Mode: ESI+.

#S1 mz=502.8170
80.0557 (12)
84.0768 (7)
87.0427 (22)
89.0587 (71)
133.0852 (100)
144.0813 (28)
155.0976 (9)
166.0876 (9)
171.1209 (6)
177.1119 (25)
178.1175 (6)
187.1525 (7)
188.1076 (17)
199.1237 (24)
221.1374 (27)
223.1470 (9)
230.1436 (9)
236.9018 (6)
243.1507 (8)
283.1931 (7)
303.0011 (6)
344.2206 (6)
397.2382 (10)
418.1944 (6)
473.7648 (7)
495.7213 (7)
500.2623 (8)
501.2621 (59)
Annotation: Small ions: 144.0813 C10H10N+, 89.0587 C4H9O2+. tR 208 s.

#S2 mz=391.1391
102.0648 (11)
121.1009 (9) C9H13+
133.0844 (9)
149.1300 (9)
181.0728 (9)
191.0019 (9)
193.0596 (9)
211.0748 (27) C14H11O2+
227.0278 (11)
227.0809 (11)
233.1613 (10)
238.0607 (19) C15H10O3+•
248.0902 (12)
253.0852 (20) C16H13O3+
271.0912 (19)
279.1194 (11)
280.9765 (10)
281.0786 (19) C17H13O4+
301.0978 (11)
313.1078 (100) C18H17O5+
314.0355 (10)
355.1147 (94) C20H19O6+
356.1216 (60)
357.0447 (11)
362.1690 (9)
373.1264 (13) C20H21O7+
389.1961 (14)
389.2317 (10)
Annotation: Ion C20H23O8+, likely [M+H]+ of C20H22O8; structure open. (p = 0.80). tR 208 s.

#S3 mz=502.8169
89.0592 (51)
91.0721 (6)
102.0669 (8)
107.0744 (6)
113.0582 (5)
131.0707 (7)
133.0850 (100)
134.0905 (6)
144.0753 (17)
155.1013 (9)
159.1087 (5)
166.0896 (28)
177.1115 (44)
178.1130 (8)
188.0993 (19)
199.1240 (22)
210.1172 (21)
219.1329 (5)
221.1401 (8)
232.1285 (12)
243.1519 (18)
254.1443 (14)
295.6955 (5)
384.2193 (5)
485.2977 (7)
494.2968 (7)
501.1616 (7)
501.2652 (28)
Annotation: Small ions: 131.0707 C6H11O3+, 89.0592 C4H9O2+. tR 209 s.

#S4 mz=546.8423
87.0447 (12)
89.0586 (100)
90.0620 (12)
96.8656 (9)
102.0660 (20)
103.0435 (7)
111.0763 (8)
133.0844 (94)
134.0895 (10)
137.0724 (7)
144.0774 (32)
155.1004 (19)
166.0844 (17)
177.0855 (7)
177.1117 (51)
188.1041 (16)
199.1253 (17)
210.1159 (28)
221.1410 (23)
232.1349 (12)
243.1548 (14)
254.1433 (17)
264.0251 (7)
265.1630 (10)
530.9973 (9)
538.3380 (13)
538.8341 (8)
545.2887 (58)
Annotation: Small ions: 89.0586 C4H9O2+, 87.0447 C4H7O2+. tR 213 s.

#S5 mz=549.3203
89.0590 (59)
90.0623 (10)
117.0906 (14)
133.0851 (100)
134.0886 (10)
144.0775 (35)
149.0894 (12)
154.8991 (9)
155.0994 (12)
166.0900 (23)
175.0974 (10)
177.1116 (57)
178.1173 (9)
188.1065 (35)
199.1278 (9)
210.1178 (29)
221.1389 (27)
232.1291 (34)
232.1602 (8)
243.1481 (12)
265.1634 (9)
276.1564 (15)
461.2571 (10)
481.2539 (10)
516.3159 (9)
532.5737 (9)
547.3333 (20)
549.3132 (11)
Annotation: Small ions: 89.0590 C4H9O2+. Tentative formulas, best first: C26H49N2O8S+ (78% of fragment height). tR 214 s.

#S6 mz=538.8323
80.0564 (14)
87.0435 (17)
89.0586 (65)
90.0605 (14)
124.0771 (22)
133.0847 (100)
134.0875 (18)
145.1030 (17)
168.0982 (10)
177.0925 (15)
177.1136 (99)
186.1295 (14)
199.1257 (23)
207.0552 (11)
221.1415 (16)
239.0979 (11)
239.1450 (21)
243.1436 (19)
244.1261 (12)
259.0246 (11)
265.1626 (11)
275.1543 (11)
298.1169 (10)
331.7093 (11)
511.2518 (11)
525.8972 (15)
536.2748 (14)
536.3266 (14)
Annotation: Small ions: 89.0586 C4H9O2+, 87.0435 C4H7O2+. tR 214 s.

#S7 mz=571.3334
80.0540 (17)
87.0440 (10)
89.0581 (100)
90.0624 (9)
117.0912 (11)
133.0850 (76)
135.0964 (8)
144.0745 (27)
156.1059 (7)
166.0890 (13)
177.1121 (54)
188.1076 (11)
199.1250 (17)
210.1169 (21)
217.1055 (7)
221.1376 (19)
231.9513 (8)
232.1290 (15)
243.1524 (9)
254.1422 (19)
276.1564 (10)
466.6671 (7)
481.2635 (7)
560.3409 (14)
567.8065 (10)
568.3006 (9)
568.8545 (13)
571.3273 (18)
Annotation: Small ions: 117.0912 C6H13O2+, 87.0440 C4H7O2+. tR 215 s.

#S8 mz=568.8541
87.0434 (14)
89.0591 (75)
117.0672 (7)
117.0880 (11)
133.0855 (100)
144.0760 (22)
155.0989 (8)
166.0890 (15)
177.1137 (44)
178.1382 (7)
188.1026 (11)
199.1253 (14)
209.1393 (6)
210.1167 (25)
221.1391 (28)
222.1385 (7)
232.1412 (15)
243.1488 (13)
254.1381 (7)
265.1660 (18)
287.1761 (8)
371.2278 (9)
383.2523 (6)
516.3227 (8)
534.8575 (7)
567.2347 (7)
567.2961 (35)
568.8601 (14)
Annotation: Small ions: 144.0760 C5H10N3O2+, 89.0591 C4H9O2+, 87.0434 C4H7O2+. tR 215 s.

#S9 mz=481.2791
145.1029 (4)
159.1180 (4)
171.1172 (5) C13H15+
177.0900 (4)
211.1116 (6) C15H15O+
223.1475 (4) C17H19+
227.1429 (5) C16H19O+
243.1378 (4)
265.1572 (6)
283.1678 (4)
307.1707 (5)
325.1805 (14)
326.1855 (6)
343.1942 (4)
367.1997 (8)
381.2396 (5) C25H33O3+
385.2039 (8)
385.2388 (5) C24H33O4+
391.2236 (5) C26H31O3+
399.2489 (4)
409.2354 (12) C26H33O4+
427.2477 (22) C26H35O5+
428.2492 (10)
445.2593 (100) C26H37O6+
446.2616 (32)
447.2570 (7)
463.2655 (27) C26H39O7+
464.2698 (6)
Annotation: Tentative composition C26H41O8+. (p = 0.64). tR 217 s.

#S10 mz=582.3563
87.0423 (11)
89.0590 (100)
102.0673 (11)
113.0511 (7)
124.0793 (16)
131.0794 (9)
133.0852 (81)
134.0878 (6)
155.0998 (10)
168.1052 (6)
177.1119 (63)
190.1189 (7)
199.1260 (41)
200.1333 (6)
221.0873 (6)
221.1328 (24) C17H17+
243.1514 (22)
250.1238 (9)
303.1098 (7)
347.1281 (7) C22H19O4+
371.2267 (11)
485.2880 (7)
572.8217 (6)
579.2965 (7)
579.3352 (13)
579.8481 (8)
580.2223 (12)
580.3349 (6)
Annotation: Tentative composition C38H48NO4+. Another ion of the same compound would help confirm this. (p = 0.65). tR 217 s.

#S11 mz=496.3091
167.0710 (2)
213.1641 (3)
225.1637 (4)
398.3422 (100) C27H44NO+
399.3424 (20)
400.3571 (2)
403.3423 (2)
416.3470 (3)
445.2583 (9)
463.2721 (2)
496.3077 (16) precursor
Annotation: Tentative composition C27H46NO5S+. (p = 0.52). tR 218 s.

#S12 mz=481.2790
121.1026 (3)
169.0998 (4)
183.1150 (4)
215.1097 (3)
227.1450 (3)
239.1415 (3)
265.1587 (4)
308.1652 (3)
325.1798 (7)
343.1913 (6)
344.1998 (3)
349.1797 (4) C23H25O3+
367.1881 (5) C23H27O4+
367.2306 (4)
381.2423 (3)
385.2003 (13) C23H29O5+
385.2404 (5)
391.2234 (3)
409.2414 (8)
410.2390 (4)
417.2574 (4)
427.2477 (12) C26H35O5+
428.2510 (7)
445.2584 (100) C26H37O6+
446.2611 (29)
447.2682 (6)
463.2687 (12) C26H39O7+
464.2858 (3)
Annotation: Tentative composition C26H41O8+. (p = 0.64). tR 218 s.

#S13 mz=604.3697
87.0438 (10) C4H7O2+
89.0598 (69) C4H9O2+
102.0662 (7)
107.0699 (13) C4H11O3+
113.0595 (9) C6H9O2+
133.0837 (100)
134.0883 (12)
146.0942 (7)
155.0995 (21)
164.1052 (6)
168.1086 (6)
177.1122 (89) C8H17O4+
199.1249 (38)
221.1399 (61) C13H19NO2+•
243.1526 (28)
265.1626 (15) C12H25O6+
266.1660 (9)
363.1256 (6) C15H23O10+
441.2655 (8) C27H37O5+
502.2087 (6)
510.1848 (6)
538.2419 (6)
553.3193 (7)
555.2379 (7)
593.3530 (12)
601.8350 (14)
602.3207 (7)
602.3795 (11)
Annotation: Tentative composition C30H54NO11+. A better scan would help confirm this. (p = 0.89). tR 219 s.

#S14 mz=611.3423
89.0579 (7)
133.0846 (38)
152.0686 (7)
177.1129 (16)
180.0997 (16)
188.1038 (7)
197.1043 (6)
225.1362 (5)
231.1176 (11) C18H15+
257.1422 (5)
271.1510 (6) C9H23N2O7+
285.1588 (18) C17H21N2O2+
301.1553 (17) C17H21N2O3+
329.1516 (5)
343.1656 (36) C19H23N2O4+
344.1728 (56)
345.1745 (9)
359.1581 (5) C19H23N2O5+
467.2295 (5)
468.1868 (6)
468.2452 (90)
469.2522 (25)
486.2565 (6) C26H36N3O6+
593.3320 (70) C33H45N4O6+
594.3369 (21)
609.3133 (6)
609.3703 (5)
611.3406 (100) precursor
Annotation: Ion C33H47N4O7+, likely [M+H]+ of C33H46N4O7; structure open. Likely class: Tetrapyrroles and derivatives. (p = 0.89). tR 219 s.

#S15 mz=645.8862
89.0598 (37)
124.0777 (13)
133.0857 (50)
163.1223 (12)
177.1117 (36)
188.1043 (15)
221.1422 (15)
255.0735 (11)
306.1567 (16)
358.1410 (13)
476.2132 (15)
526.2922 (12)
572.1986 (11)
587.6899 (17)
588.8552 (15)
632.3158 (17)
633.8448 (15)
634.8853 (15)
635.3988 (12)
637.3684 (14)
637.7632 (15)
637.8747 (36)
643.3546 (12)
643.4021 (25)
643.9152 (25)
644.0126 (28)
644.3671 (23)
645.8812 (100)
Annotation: Small ions: 163.1223 C10H15N2+, 89.0598 C4H9O2+. tR 220 s.

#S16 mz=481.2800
243.1350 (16)
297.1855 (19)
303.1577 (16) C18H23O4+
309.1883 (21) C14H29O7+
315.2330 (66) C21H31O2+
325.2162 (20)
327.1930 (20)
339.2317 (15) C23H31O2+
345.2074 (21) C21H29O4+
351.1966 (23) C23H27O3+
357.2426 (16) C23H33O3+
358.2465 (15)
369.2061 (34) C23H29O4+
375.2538 (97) C23H35O4+
376.2623 (16) C23H36O4+•
385.2389 (28) C24H33O4+
387.2146 (49) C23H31O5+
403.2472 (23) C24H35O5+
405.2264 (38) C23H33O6+
409.2337 (20)
411.2517 (39)
427.2511 (32)
429.2617 (53)
445.2613 (100)
446.2653 (27)
447.2750 (40)
463.2691 (25) C26H39O7+
481.2794 (71) precursor
Annotation: Ion C26H41O8+, likely [M+H]+ of C26H40O8; structure open. (p = 0.77). tR 221 s.

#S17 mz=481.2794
157.1007 (17) C12H13+
159.1181 (14)
173.1320 (14) C13H17+
233.1547 (17)
303.1625 (16)
309.1866 (21)
315.2327 (55) C21H31O2+
327.1962 (24)
339.2324 (13) C23H31O2+
351.1939 (17) C23H27O3+
357.2447 (23)
367.2225 (14)
369.2036 (30) C23H29O4+
375.2543 (100) C23H35O4+
376.2563 (26)
385.2366 (24) C24H33O4+
387.2169 (40) C23H31O5+
388.2134 (15)
403.2490 (23) C24H35O5+
405.2284 (38) C23H33O6+
409.2361 (18) C26H33O4+
411.2560 (15)
427.2467 (26) C26H35O5+
429.2691 (17)
445.2580 (86) C26H37O6+
446.2565 (17)
463.2683 (26) C26H39O7+
481.2778 (80) precursor
Annotation: Ion C26H41O8+, likely [M+H]+ of C26H40O8; structure open. (p = 0.79). tR 222 s.

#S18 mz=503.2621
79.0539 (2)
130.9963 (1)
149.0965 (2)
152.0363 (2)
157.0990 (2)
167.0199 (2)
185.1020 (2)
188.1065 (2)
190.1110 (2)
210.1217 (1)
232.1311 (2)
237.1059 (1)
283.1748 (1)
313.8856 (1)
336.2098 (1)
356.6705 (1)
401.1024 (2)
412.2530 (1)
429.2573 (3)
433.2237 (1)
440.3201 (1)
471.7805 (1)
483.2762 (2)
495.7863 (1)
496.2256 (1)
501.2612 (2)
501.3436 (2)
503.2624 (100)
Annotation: Tentative composition C26H40NaO8+. A better scan would help confirm this. tR 222 s.

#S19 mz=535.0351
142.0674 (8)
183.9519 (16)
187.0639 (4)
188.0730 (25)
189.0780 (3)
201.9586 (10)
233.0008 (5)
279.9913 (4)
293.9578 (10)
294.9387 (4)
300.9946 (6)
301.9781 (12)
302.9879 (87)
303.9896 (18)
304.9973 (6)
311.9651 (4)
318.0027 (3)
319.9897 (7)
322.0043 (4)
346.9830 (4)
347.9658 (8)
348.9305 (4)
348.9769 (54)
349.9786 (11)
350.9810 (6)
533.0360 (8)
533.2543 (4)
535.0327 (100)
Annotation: Tentative formulas, best first: C14H21N2O16P2+ (96% of fragment height). tR 226 s.

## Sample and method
Species: Homo sapiens
Instrument: maXis
Preparation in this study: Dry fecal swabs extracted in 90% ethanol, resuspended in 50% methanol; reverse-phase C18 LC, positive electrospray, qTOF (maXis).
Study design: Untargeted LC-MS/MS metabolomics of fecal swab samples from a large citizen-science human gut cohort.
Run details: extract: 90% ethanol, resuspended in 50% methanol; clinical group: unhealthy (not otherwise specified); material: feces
Title: AmericanGut3K dataset
Accession: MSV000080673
